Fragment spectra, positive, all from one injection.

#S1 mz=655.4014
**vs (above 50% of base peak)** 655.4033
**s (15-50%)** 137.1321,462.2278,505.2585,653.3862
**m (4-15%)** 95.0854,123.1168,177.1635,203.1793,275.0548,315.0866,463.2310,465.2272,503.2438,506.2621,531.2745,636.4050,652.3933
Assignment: Fragments with one fitting formula: 123.1168 C9H15+, 95.0854 C7H11+. Retention 17.0 min.

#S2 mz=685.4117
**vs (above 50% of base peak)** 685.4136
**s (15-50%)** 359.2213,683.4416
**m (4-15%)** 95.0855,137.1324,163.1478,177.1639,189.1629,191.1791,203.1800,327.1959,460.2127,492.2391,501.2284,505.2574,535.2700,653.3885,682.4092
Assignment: Fragments with one fitting formula: 163.1478 C12H19+, 95.0855 C7H11+. Retention 17.1 min.

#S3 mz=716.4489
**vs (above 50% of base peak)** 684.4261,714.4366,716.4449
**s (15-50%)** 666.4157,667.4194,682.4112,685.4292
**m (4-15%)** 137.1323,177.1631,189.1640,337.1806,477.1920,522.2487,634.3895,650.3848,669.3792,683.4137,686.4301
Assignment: Unassigned. Retention 17.0 min.

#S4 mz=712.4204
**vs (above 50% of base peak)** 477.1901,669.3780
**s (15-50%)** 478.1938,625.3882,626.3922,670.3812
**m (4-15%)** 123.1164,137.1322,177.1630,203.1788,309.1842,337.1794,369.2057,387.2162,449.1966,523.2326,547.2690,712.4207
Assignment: Tentative formulas, best first: C44H58NO7+, score 0.09. Retention 16.7 min.

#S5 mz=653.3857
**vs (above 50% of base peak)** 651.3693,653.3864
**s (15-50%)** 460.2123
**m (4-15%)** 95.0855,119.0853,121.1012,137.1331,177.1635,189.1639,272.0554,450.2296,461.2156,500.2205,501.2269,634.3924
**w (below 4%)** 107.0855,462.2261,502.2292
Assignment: Fragments with one fitting formula: 121.1012 C9H13+, 119.0853 C9H11+, 107.0855 C8H11+, 95.0855 C7H11+. Retention 16.8 min.

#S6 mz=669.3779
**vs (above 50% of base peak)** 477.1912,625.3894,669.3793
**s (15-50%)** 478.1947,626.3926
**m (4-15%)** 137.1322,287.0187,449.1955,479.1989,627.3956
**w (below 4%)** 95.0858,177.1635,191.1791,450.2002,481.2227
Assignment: Precursor loses CO2 to 625.3894. Tentative formulas, best first: C42H53O7+, score 0.11. Retention 16.6 min.

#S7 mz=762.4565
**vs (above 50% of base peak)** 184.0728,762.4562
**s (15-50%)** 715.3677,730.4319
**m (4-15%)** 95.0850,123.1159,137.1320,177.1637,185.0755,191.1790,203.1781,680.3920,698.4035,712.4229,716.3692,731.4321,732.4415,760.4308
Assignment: Precursor loses CH2O to 732.4415, CH4O to 730.4319. Fragments with one fitting formula: 95.0850 C7H11+. Retention 17.4 min.

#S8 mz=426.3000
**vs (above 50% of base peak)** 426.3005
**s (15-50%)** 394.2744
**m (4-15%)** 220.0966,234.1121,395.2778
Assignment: Best ion formula, uncertain: C27H40NO3+. Confidence 0.73. Retention 17.4 min.
Assigned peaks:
426.3005 C27H40NO3+ precursor
394.2744 C26H36NO2+ (loss of CH4O)
234.1121 C13H16NO3+
220.0966 C12H14NO3+

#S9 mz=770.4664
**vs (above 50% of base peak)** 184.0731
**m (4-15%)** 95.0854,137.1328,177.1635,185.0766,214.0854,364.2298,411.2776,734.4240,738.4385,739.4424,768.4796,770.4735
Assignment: Fragments with one fitting formula: 95.0854 C7H11+. Retention 17.1 min.

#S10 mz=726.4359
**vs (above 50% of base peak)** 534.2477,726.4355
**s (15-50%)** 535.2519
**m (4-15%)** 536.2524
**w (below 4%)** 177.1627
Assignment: Tentative formulas, best first: C38H65NO10P+, score 0.18; C45H60NO7+, score 0.10. Retention 16.7 min.

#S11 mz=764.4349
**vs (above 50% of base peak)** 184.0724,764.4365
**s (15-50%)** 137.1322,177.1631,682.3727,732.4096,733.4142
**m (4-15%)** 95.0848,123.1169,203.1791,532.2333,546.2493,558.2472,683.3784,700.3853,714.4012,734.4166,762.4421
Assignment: Precursor loses CH4O to 732.4096. Fragments with one fitting formula: 123.1169 C9H15+. Retention 15.9 min.

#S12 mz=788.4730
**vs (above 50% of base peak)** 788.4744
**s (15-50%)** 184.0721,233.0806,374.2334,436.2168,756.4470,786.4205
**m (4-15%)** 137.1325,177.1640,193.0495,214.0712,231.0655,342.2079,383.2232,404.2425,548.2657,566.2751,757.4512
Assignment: Precursor loses CH4O to 756.4470. Retention 17.1 min.

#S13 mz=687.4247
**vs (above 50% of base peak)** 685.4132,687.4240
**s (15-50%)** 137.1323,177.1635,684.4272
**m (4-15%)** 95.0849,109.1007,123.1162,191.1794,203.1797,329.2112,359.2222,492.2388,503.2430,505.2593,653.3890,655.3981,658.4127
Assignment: Fragments with one fitting formula: 123.1162 C9H15+, 109.1007 C8H13+, 95.0849 C7H11+. Retention 17.1 min.

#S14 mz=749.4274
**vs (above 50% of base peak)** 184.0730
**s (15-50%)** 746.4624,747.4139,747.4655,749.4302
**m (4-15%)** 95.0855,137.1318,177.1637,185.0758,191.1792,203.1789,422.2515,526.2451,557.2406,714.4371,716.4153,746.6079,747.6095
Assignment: Fragments with one fitting formula: 95.0855 C7H11+. Retention 15.8 min.

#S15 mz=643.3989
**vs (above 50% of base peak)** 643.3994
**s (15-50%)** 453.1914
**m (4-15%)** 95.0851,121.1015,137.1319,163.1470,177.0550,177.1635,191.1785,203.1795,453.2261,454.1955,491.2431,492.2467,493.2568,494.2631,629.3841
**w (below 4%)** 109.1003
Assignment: Fragments with one fitting formula: 121.1015 C9H13+, 95.0851 C7H11+. Retention 15.9 min.

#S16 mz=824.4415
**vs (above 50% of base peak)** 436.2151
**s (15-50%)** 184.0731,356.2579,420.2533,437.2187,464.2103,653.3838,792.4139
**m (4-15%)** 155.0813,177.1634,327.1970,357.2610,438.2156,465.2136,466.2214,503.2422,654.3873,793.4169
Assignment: Precursor loses CH4O to 792.4139. Retention 16.8 min.

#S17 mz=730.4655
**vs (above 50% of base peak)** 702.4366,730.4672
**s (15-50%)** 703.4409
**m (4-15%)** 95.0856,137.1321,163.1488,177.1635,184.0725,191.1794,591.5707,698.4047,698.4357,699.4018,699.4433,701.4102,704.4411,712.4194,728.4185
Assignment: A weak lead: PS 32:3, C38H68NO10P, [M+H]+. Confidence 0.58. Retention 16.5 min.
Assigned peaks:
730.4672 C38H69NO10P+ precursor
702.4366 C36H65NO10P+ (loss of C2H4)
698.4357 C37H65NO9P+ (loss of CH4O)
191.1794 C14H23+
184.0725 C5H15NO4P+
163.1488 C12H19+
95.0856 C7H11+

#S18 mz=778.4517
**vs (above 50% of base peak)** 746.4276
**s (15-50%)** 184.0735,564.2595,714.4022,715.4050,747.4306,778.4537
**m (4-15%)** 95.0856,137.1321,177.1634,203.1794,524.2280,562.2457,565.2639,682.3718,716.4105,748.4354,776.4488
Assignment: Precursor loses CH4O to 746.4276. Retention 17.4 min.

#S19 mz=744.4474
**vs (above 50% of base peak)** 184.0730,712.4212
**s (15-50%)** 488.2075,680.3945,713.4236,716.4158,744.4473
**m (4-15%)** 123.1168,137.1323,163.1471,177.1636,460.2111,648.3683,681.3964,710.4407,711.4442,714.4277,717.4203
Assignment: Precursor loses C2H4 to 716.4158, CH4O to 712.4212. Tentative formulas, best first: C45H62NO8+, score 0.58. The first would be C45H61NO8 as [M+H]+. If C45H62NO8+: assigned ions: 716.4158 C43H58NO8+, 712.4212 C44H58NO7+, 680.3945 C43H54NO6+, 648.3683 C42H50NO5+, 488.2075 C29H30NO6+, 460.2111 C28H30NO5+, 163.1471 C12H19+, 123.1168 C9H15+. Retention 17.3 min.

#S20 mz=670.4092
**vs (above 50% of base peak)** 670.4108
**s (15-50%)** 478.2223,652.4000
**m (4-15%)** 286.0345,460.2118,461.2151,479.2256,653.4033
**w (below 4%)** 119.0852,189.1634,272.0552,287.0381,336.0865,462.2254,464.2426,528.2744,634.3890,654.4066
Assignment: Precursor loses H2O to 652.4000, 2 H2O to 634.3890. Tentative formulas, best first: C42H56NO6+, score 0.56; C35H61NO9P+, score 0.42. If C42H56NO6+: fragment formulas: 652.4000 C42H54NO5+, 634.3890 C42H52NO4+, 528.2744 C33H38NO5+, 478.2223 C28H32NO6+, 464.2426 C28H34NO5+, 462.2254 C28H32NO5+, 460.2118 C28H30NO5+, 336.0865 C19H14NO5+, 286.0345 C14H8NO6+, 272.0552 C14H10NO5+, 189.1634 C14H21+, 119.0852 C9H11+. Retention 16.0 min.

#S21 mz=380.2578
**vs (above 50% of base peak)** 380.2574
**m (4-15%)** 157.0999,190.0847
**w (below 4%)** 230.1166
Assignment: Likely formula C25H33NO2 ([M+H]+, ion C25H34NO2+). Confidence 0.78. Retention 16.4 min.
Assigned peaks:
380.2574 C25H34NO2+ precursor
230.1166 C14H16NO2+
190.0847 C11H12NO2+
157.0999 C12H13+
Ranked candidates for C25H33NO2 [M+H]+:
0.07 CC1=CCCC2C1(C)C=CC(C)C2(C)Cc1cc(N2CCCC2=O)ccc1O (in silico)
0.06 C=CC(CC=CCC)CC=CC(CCC)C1CC(=O)N(c2ccccc2)C1=O
0.87 none of these

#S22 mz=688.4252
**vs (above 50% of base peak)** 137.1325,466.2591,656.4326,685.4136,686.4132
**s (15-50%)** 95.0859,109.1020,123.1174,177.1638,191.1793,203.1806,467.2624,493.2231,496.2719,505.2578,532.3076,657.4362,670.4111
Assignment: Precursor loses H2O to 670.4111. Fragments with one fitting formula: 123.1174 C9H15+, 109.1020 C8H13+, 95.0859 C7H11+. Retention 16.3 min.

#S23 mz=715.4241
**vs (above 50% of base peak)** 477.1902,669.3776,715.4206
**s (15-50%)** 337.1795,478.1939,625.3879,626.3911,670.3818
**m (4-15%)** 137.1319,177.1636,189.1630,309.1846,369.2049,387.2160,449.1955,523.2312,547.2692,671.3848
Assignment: Precursor loses C2H6O to 669.3776. Retention 16.7 min.

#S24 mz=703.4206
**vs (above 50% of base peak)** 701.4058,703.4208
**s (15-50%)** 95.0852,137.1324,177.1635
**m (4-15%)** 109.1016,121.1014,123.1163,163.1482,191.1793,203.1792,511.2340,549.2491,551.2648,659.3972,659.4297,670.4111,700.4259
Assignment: Best ion formula, uncertain: C43H59O8+. Confidence 0.58. Retention 16.5 min.
Assigned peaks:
703.4208 C43H59O8+ precursor
659.4297 C42H59O6+ (loss of CO2)
659.3972 C41H55O7+ (loss of C2H4O)
551.2648 C32H39O8+
549.2491 C32H37O8+
511.2340 C29H35O8+
203.1792 C15H23+
191.1793 C14H23+
163.1482 C12H19+
123.1163 C9H15+
121.1014 C9H13+
109.1016 C8H13+
95.0852 C7H11+
Ranked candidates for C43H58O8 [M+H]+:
0.20 C=C(C)C1CCC2(C(=O)O)CCC3(C)C(CCC4C5(C)CCC(OC(=O)C=Cc6ccc(OC(C)=O)c(OC(C)=O)c6)C(C)(C)C5CCC43C)C12
0.09 CC(=O)Oc1ccc(C=CC(=O)OC2CCC3(C)C(CCC4(C)C3CC=C3C5CC(C)(C)CCC5(C(=O)O)CCC34C)C2(C)C)cc1OC(C)=O
0.04 CC(=O)Oc1ccc(C=CC(=O)OC2CCC3(C)C4CCC5(C)C(=CCC6(C(=O)O)CCC(C)(C)CC56)C4(C)CCC3C2(C)C)cc1OC(C)=O
0.03 CC(=O)Oc1ccc(C=CC(=O)OC2CCC3(C)C(CCC4(C)C3CC=C3C5C(C)C(C)CCC5(C(=O)O)CCC34C)C2(C)C)cc1OC(C)=O
0.64 none of these

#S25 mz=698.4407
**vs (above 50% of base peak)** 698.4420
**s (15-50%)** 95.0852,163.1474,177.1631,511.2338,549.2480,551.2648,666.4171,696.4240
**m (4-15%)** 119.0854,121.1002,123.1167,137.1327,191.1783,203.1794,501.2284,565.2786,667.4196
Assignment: Precursor loses CH4O to 666.4171. Fragments with one fitting formula: 163.1474 C12H19+, 123.1167 C9H15+, 119.0854 C9H11+, 95.0852 C7H11+. Retention 16.1 min.

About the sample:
Organism: Ircinia (sponge)
Method: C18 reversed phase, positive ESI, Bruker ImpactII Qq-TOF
Material: frozen sponge tissue
Extract: dichloromethane-methanol (1:1)
Setting: Solomon Islands
Title: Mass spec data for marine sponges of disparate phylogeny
